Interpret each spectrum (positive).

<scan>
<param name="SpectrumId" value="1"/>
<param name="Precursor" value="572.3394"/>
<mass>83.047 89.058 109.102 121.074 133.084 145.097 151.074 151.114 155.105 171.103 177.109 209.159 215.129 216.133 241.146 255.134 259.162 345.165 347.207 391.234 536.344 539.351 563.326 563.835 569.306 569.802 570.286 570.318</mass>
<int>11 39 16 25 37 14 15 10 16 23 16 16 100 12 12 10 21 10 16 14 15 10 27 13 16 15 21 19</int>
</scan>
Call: [M+H]+ of C24H49N3O12; best candidate, uncertain: [N-]=[N+]=NCCOCCOCCOCCOCCOCCOCCOCCOCCOCCOCCOCCO. A better scan would help confirm this. Estimated probability 0.68. Retention time: 4.0 min.
Possible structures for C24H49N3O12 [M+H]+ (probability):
  [N-]=[N+]=NCCOCCOCCOCCOCCOCCOCCOCCOCCOCCOCCOCCO 0.68
  not listed 0.32
Peak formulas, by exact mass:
  145.097 C6H13N2O2+
  151.074 C9H11O2+
  155.105 C9H15O2+
  171.103 C12H13N+•
  215.129 C14H17NO+•
  241.146 C16H19NO+•
  391.234 C22H33NO5+•

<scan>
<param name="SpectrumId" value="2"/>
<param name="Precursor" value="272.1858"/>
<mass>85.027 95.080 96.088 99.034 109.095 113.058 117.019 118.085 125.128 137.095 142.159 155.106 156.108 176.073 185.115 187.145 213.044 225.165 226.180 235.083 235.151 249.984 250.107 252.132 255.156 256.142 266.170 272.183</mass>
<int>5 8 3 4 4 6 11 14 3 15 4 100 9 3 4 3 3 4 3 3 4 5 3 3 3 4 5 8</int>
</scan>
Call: Likely formula C14H25NO4 ([M+H]+, ion C14H26NO4+). Class: Carboxylic acids and derivatives. Estimated probability 0.81. Retention time: 4.0 min.
Peak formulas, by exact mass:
  118.085 C5H12NO2+ loss of C9H14O2
  137.095 C9H13O+ loss of C5H13NO3
  155.106 C9H15O2+ loss of C5H11NO2
  272.183 C14H26NO4+ (precursor)

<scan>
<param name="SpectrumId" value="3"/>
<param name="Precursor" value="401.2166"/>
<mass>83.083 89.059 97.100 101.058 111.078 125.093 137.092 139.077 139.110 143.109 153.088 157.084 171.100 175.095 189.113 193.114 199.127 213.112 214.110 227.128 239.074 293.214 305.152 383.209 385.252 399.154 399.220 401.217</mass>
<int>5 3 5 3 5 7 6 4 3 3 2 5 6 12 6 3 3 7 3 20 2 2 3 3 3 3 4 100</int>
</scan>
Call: Best ion formula, uncertain: C20H33O8+. Retention time: 3.9 min.

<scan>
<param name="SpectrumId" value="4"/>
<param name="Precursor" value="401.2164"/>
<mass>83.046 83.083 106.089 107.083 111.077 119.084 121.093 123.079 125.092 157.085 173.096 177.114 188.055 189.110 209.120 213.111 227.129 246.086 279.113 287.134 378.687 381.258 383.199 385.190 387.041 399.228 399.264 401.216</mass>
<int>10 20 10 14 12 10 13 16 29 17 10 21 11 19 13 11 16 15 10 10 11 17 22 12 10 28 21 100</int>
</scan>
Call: Best ion formula, uncertain: C20H33O8+. Much of the strong signal is not assigned to this ion. Retention time: 3.9 min.

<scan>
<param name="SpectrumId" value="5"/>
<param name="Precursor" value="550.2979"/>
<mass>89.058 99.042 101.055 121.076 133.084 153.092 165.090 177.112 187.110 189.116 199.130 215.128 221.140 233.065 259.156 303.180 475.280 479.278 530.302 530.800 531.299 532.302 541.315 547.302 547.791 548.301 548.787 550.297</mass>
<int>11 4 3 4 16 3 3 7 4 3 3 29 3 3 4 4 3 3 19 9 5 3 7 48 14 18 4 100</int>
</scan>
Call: Best ion formula, uncertain: C29H44NO9+. The call may need more than this one scan. Retention time: 3.9 min.

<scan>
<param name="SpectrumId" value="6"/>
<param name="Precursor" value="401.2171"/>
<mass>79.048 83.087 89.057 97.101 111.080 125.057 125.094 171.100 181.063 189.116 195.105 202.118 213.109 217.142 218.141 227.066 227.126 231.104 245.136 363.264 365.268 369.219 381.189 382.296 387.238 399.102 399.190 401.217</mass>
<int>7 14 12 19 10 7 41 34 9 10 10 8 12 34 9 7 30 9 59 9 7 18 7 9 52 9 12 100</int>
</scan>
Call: Best ion formula, uncertain: C20H33O8+. A better scan would help confirm this. Retention time: 4.0 min.

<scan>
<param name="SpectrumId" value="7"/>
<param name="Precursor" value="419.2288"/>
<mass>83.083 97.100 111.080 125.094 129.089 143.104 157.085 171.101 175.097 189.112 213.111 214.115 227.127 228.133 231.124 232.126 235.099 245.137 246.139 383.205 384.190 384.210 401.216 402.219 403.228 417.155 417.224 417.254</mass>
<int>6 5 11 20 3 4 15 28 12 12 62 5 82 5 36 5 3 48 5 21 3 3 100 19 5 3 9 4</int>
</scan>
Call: Best ion formula, uncertain: C20H35O9+. Retention time: 3.9 min.
Peak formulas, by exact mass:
  111.080 C7H11O+
  157.085 C8H13O3+
  171.101 C9H15O3+
  175.097 C8H15O4+
  189.112 C9H17O4+
  213.111 C11H17O4+
  227.127 C12H19O4+ loss of C8H16O5
  245.137 C12H21O5+ loss of C8H14O4
  383.205 C20H31O7+ loss of 2 H2O
  401.216 C20H33O8+ loss of H2O

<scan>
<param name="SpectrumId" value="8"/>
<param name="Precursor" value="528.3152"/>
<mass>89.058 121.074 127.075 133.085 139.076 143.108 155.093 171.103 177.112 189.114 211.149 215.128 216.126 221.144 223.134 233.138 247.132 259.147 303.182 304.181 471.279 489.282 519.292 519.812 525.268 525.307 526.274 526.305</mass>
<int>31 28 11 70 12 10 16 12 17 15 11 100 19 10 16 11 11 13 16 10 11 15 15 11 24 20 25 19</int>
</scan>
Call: Low-mass fragments fit 133.085 C6H13O3+. Possible markers: 133.085 (polyethylene glycol unit). Retention time: 3.9 min.
